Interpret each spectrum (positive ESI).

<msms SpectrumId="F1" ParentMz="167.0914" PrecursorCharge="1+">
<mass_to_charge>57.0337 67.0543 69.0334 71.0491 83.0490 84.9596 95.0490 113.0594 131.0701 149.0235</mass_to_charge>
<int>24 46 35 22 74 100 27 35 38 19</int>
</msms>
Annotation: Precursor loses 2 H2O to 131.0701, 3 H2O to 113.0594. C6H15O5+; most likely C6H14O5 as [M+H]+. No structure assigned. Eluted at 1.4 min.
Candidates for C6H14O5 [M+H]+, with the chance of each: Fucitol, CC(O)C(O)C(O)C(O)CO, p=10% | hexane-1,2,3,4,6-pentol, OCCC(O)C(O)C(O)CO, p=9% | 3-deoxyhexitol, OCC(O)CC(O)C(O)CO, p=6% | not listed, p=75%

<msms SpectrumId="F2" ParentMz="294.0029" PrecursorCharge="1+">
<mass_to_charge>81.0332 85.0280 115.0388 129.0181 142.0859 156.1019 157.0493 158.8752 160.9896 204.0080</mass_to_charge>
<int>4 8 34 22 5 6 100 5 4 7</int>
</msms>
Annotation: Small ions: 115.0388 C5H7O3+, 85.0280 C4H5O2+. Ranked ion formulas (unconfirmed): C7H10N3O6P2+ (score 0.15, explains 70%). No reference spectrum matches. Eluted at 1.5 min.

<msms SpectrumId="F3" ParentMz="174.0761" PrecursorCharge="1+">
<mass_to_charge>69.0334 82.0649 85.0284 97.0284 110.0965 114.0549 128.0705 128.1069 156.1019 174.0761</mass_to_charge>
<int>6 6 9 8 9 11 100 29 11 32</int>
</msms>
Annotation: Precursor loses CH2O2 to 128.0705, C2H4O2 to 114.0549. C7H12NO4+; most likely C7H11NO4 as [M+H]+. No structure assigned. Eluted at 1.5 min.

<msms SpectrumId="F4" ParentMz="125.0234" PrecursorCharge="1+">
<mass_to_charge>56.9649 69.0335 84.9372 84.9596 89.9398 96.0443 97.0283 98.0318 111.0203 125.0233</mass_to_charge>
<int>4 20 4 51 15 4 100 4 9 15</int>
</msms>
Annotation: Precursor loses CO to 97.0283. C6H5O3+; most likely C6H4O3 as [M+H]+. No structure assigned. Eluted at 1.5 min.
Candidates for C6H4O3 [M+H]+, with the chance of each: 2,5-Furandicarboxaldehyde, O=Cc1ccc(C=O)o1, p=9% | O=C1C=CC(O)=CC1=O (in silico), p=5% | not listed, p=86%

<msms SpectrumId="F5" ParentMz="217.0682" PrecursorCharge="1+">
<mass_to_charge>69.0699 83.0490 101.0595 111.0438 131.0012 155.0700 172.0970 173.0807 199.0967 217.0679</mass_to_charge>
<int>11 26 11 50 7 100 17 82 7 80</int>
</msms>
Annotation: Composition C7H14NaO6+; not identified further. Another ion of the same compound would help confirm this. Eluted at 1.4 min.

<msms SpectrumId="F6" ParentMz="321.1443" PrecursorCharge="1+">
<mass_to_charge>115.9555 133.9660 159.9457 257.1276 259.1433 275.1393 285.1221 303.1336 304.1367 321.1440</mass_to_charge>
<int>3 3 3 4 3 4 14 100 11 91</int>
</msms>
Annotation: Precursor loses H2O to 303.1336, 2 H2O to 285.1221. C16H21N2O5+; most likely C16H20N2O5 as [M+H]+. No structure assigned. Eluted at 1.6 min.
Candidates for C16H20N2O5 [M+H]+, with the chance of each: Cc1ncc(CO)c(Cc2nc(C)c(O)c(CO)c2CO)c1O, p=10% | not listed, p=90%

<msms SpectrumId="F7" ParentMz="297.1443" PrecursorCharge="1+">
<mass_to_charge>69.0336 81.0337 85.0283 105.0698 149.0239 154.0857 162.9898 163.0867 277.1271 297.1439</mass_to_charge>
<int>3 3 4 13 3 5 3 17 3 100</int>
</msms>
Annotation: Small ions: 105.0698 C8H9+, 85.0283 C4H5O2+, 81.0337 C5H5O+, 69.0336 C4H5O+. Ranked ion formulas (unconfirmed): C14H21N2O5+ (score 0.67, explains 73%). The first would be C14H20N2O5 as [M+H]+. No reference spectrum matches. Eluted at 1.5 min.

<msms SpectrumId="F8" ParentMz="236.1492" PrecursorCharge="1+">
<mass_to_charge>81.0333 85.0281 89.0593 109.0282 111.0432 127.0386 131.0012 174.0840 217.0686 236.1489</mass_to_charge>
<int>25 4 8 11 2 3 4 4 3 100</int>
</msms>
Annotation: Small ions: 89.0593 C4H9O2+. Ranked ion formulas (unconfirmed): C10H22NO5+ (score 0.68, explains 68%). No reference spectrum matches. Eluted at 1.4 min.

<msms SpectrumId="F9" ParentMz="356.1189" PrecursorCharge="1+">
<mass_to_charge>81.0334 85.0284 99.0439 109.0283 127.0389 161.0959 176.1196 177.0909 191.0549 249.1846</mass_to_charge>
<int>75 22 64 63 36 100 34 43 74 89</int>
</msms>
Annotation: Small ions: 127.0389 C6H7O3+, 109.0283 C6H5O2+, 99.0439 C5H7O2+, 85.0284 C4H5O2+, 81.0334 C5H5O+. No formula scored well. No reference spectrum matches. Eluted at 1.5 min.

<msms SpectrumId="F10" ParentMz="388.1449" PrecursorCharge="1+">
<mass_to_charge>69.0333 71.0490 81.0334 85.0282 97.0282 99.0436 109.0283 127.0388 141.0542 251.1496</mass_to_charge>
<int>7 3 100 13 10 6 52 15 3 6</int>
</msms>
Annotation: C13H26NO12+; most likely C13H22O12 as [M+NH4]+. No structure assigned. This scan alone may not settle the call. Eluted at 1.4 min.

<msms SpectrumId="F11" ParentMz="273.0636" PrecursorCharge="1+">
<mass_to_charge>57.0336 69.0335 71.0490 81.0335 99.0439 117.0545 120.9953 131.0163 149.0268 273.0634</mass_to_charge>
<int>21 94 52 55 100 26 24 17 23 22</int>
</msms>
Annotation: C8H17O8S+; most likely C8H16O8S as [M+H]+. No structure assigned. Likely class: Organooxygen compounds. Eluted at 1.5 min.
Candidates for C8H16O8S [M+H]+, with the chance of each: O=C(O)C(O)CS(=O)CC(O)C(O)C(O)CO (in silico), p=17% | not listed, p=83%

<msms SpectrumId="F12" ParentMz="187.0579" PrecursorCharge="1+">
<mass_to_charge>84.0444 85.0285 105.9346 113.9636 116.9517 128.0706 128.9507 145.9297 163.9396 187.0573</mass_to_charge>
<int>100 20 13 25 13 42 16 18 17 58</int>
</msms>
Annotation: Ion formula probably C6H12NaO5+. Another ion of the same compound would help confirm this. Some main peaks are unassigned, so the spectrum may be mixed. Eluted at 1.4 min.

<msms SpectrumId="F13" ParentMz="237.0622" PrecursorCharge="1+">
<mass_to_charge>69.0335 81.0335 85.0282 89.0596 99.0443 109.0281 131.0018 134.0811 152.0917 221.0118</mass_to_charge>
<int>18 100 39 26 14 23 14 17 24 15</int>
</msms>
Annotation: Small ions: 134.0811 C5H12NO3+, 89.0596 C4H9O2+, 85.0282 C4H5O2+, 81.0335 C5H5O+, 69.0335 C4H5O+. No formula scored well. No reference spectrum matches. Eluted at 1.4 min.

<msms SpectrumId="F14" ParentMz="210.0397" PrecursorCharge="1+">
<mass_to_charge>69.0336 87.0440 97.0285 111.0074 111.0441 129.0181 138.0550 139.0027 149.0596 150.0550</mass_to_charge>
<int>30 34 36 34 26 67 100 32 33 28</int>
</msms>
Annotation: C9H8NO5+; most likely C9H7NO5 as [M+H]+. No structure assigned. This scan alone may not settle the call. Eluted at 1.5 min.

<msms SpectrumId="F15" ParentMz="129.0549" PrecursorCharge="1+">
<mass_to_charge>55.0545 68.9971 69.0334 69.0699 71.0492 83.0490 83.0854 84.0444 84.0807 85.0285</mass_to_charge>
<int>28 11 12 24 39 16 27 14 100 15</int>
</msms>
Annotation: Precursor loses CH2O2 to 83.0490, C2H4O2 to 69.0334, C2H2O3 to 55.0545. Small ions: 85.0285 C4H5O2+, 83.0490 C5H7O+, 71.0492 C4H7O+, 69.0699 C5H9+, 55.0545 C4H7+. No formula scored well. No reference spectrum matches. Eluted at 1.5 min.

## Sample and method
Listed for the study as a whole: Bacteria, Fungi
MS platform: Q Exactive Plus
Sample: method: reverse phase LC-MS/MS, Q Exactive Plus; material: wood shavings extract; extract: 50% methanol soak
Dataset: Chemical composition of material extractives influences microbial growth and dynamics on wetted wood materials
Keywords: metabolomics, built environment, wood
Repository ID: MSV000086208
